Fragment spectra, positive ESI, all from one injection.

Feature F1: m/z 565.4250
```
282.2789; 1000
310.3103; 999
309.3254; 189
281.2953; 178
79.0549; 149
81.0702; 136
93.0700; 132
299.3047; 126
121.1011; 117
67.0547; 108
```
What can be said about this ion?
Ion formula probably C37H57O4+. Another ion of the same compound would help confirm this. Much of the strong signal is not assigned to this ion. Elutes at 11.2 min.

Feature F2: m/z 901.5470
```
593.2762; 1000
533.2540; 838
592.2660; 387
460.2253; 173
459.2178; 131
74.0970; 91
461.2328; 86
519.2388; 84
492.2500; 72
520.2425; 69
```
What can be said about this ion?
Likely formula C55H72N4O7 ([M+H]+, ion C55H73N4O7+). Likely class: Tetrapyrroles and derivatives. Elutes at 11.2 min.
Assigned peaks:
- m/z 74.0970 C4H12N+
- m/z 459.2178 C29H31O5+
- m/z 460.2253 C27H30N3O4+
- m/z 492.2500 C28H34N3O5+
- m/z 519.2388 C31H35O7+
- m/z 593.2762 C35H37N4O5+

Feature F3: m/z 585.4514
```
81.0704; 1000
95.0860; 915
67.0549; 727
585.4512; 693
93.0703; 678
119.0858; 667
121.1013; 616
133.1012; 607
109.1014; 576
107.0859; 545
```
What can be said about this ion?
Ion formula probably C37H61O5+. Elutes at 11.3 min.
Assigned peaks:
- m/z 67.0549 C5H7+
- m/z 81.0704 C6H9+
- m/z 93.0703 C7H9+
- m/z 95.0860 C7H11+
- m/z 107.0859 C8H11+
- m/z 109.1014 C8H13+
- m/z 119.0858 C9H11+
- m/z 121.1013 C9H13+
- m/z 133.1012 C10H13+
- m/z 585.4512 precursor

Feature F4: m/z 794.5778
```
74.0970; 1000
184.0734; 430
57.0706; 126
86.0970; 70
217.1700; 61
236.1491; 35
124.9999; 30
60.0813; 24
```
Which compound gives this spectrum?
Small ions: 86.0970 C5H12N+, 74.0970 C4H12N+. Formula: undetermined. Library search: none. Elutes at 11.4 min.

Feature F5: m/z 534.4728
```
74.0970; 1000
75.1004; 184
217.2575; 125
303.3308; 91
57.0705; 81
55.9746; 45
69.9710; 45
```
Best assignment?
Ion formula probably C30H64NO6+. Another ion of the same compound would help confirm this. Elutes at 11.4 min.
Assigned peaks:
- m/z 57.0705 C4H9+
- m/z 74.0970 C4H12N+

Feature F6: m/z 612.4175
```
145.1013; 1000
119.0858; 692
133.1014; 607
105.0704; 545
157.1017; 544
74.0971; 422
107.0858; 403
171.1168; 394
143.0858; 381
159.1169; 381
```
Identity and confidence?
Small ions: 157.1017 C12H13+, 145.1013 C11H13+, 143.0858 C11H11+, 133.1014 C10H13+, 119.0858 C9H11+, 107.0858 C8H11+, 105.0704 C8H9+, 74.0971 C4H12N+. Formula: undetermined. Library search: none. Elutes at 11.5 min.

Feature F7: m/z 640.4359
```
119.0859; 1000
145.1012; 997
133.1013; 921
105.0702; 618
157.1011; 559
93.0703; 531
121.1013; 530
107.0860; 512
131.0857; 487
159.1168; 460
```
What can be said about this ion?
Ion formula probably C42H58NO4+. Elutes at 11.5 min.
Assigned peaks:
- m/z 93.0703 C7H9+
- m/z 105.0702 C8H9+
- m/z 107.0860 C8H11+
- m/z 119.0859 C9H11+
- m/z 121.1013 C9H13+
- m/z 131.0857 C10H11+
- m/z 133.1013 C10H13+
- m/z 145.1012 C11H13+
- m/z 157.1011 C12H13+
- m/z 159.1168 C12H15+

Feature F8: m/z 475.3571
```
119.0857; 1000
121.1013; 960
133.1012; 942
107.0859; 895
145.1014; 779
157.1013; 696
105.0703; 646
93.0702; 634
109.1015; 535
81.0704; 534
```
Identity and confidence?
Small ions: 157.1013 C12H13+, 145.1014 C11H13+, 133.1012 C10H13+, 121.1013 C9H13+, 119.0857 C9H11+, 109.1015 C8H13+, 107.0859 C8H11+, 105.0703 C8H9+, 93.0702 C7H9+, 81.0704 C6H9+. Formula: undetermined. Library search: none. Elutes at 11.5 min.

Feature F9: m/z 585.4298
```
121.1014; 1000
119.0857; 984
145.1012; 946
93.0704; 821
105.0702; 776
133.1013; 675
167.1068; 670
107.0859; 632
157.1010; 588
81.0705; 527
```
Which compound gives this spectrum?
[M+H]+ of C40H56O3; best candidate, uncertain: Antheraxanthin, CC(C=CC=C(C)C=CC1=C(C)CC(O)CC1(C)C)=CC=CC=C(C)C=CC=C(C)C=CC12OC1(C)CC(O)CC2(C)C. Likely class: Prenol lipids. Elutes at 11.6 min.
Chance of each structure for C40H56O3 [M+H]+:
- Antheraxanthin, CC(C=CC=C(C)C=CC1=C(C)CC(O)CC1(C)C)=CC=CC=C(C)C=CC=C(C)C=CC12OC1(C)CC(O)CC2(C)C 0.52
- Flavoxanthin, CC(C=CC=C(C)C=CC1C(C)=CC(O)CC1(C)C)=CC=CC=C(C)C=CC=C(C)C1C=C2C(C)(C)CC(O)CC2(C)O1 0.14
- CC(C=CC=C(C)C=CC1C(C)=CC(O)CC1(C)C)=CC=CC=C(C)C=CC=C(C)C=CC1(O)C(C)=CC(O)CC1(C)C 0.07
- none of these 0.27
Assigned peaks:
- m/z 81.0705 C6H9+
- m/z 93.0704 C7H9+
- m/z 105.0702 C8H9+
- m/z 107.0859 C8H11+
- m/z 119.0857 C9H11+
- m/z 121.1014 C9H13+
- m/z 133.1013 C10H13+
- m/z 145.1012 C11H13+
- m/z 157.1010 C12H13+
- m/z 167.1068 C10H15O2+

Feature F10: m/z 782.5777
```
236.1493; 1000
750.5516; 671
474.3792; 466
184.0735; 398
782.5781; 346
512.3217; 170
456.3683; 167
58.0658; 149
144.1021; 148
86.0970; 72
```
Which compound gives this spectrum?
Small ions: 144.1021 C7H14NO2+, 86.0970 C5H12N+. Formula: undetermined. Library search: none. Elutes at 11.6 min.

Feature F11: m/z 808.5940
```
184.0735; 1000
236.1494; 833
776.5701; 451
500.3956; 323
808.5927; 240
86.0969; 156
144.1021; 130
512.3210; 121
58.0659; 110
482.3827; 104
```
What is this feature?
Mass differences fit CH4O to 776.5701. Small ions: 144.1021 C7H14NO2+, 86.0969 C5H12N+. Formula: undetermined. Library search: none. Elutes at 11.7 min.

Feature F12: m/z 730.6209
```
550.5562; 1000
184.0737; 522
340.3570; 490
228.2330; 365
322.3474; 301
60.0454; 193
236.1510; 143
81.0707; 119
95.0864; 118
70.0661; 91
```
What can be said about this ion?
Formula: undetermined. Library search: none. Elutes at 11.7 min.

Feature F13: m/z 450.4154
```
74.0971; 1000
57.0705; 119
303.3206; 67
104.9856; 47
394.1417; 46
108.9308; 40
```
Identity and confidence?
Small ions: 74.0971 C4H12N+, 57.0705 C4H9+. Formula: undetermined. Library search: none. Elutes at 11.7 min.

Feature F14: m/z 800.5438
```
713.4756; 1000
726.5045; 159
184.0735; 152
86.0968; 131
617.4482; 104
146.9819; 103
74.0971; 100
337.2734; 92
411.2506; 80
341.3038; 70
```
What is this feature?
Ion formula probably C43H79NO10P+. Elutes at 11.8 min.
Assigned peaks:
- m/z 74.0971 C4H12N+
- m/z 86.0968 C5H12N+
- m/z 184.0735 C5H15NO4P+
- m/z 713.4756 C39H70O9P+

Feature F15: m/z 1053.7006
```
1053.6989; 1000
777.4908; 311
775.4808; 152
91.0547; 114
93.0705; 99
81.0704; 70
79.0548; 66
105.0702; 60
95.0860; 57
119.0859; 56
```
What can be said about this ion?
Small ions: 119.0859 C9H11+, 105.0702 C8H9+, 95.0860 C7H11+, 93.0705 C7H9+, 91.0547 C7H7+, 81.0704 C6H9+, 79.0548 C6H7+. Formula: undetermined. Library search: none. Elutes at 12.1 min.

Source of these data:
Organism or sample type: Ulva
Acquired on: Q Exactive HF
Preparation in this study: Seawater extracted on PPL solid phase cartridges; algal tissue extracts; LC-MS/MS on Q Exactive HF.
Material: algal tissue extract
Setting: kelp forest site 2
Dataset: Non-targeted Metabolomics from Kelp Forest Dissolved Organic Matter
